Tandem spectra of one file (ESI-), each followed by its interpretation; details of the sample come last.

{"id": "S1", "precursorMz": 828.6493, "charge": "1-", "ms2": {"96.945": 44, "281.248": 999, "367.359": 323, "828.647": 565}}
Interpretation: Ion C47H91NO8P-, likely [M-H]- of C47H92NO8P; structure open. tR 1441 s. Collision energy 21.5.
Assigned peaks: 281.248 C18H33O2-; 828.647 C47H91NO8P- precursor

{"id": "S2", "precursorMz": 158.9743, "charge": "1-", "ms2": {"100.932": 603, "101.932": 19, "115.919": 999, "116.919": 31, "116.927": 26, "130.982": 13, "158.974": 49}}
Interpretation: Likely inorganic or metal-containing ion. tR 1442 s. Collision energy 21.5.

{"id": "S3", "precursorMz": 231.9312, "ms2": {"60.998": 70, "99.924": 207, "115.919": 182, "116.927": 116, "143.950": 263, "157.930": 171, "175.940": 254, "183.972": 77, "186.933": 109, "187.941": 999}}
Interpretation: Likely inorganic or metal-containing ion. tR 1445 s. Collision energy 21.5.

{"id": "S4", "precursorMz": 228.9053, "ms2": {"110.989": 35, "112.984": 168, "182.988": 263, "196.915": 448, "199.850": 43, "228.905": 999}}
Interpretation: Likely inorganic or metal-containing ion. tR 1448 s. Collision energy 21.5.

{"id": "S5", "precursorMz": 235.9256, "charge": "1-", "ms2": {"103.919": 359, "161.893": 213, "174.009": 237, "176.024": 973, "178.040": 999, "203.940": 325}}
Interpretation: Likely inorganic or metal-containing ion. This scan alone may not settle the call. tR 1449 s. Collision energy 21.5.

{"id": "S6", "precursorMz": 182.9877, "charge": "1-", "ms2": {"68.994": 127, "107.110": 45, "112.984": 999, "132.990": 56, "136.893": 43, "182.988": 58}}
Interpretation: Likely inorganic or metal-containing ion. This scan alone may not settle the call. tR 1450 s. Collision energy 21.5.

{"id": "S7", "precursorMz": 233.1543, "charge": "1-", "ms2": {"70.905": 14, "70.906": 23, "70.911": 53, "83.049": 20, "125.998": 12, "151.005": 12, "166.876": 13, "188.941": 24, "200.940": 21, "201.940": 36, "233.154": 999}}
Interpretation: Likely inorganic or metal-containing ion. This scan alone may not settle the call. tR 1450 s. Collision energy 21.5.

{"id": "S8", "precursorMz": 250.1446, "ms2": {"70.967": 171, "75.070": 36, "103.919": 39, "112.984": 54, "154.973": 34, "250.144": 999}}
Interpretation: Likely inorganic or metal-containing ion. This scan alone may not settle the call. tR 1451 s. Collision energy 21.5.

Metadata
Organism or sample type: Solanum lycopersicum
Acquired on: Thermo Q Exactive Plus Orbitrap
Strain: Moneymaker
Extract: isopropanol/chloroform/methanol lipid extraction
Treatment: hypoxia (48 h waterlogging)
Method: C30 reversed phase, negative mode
Material: roots
Sample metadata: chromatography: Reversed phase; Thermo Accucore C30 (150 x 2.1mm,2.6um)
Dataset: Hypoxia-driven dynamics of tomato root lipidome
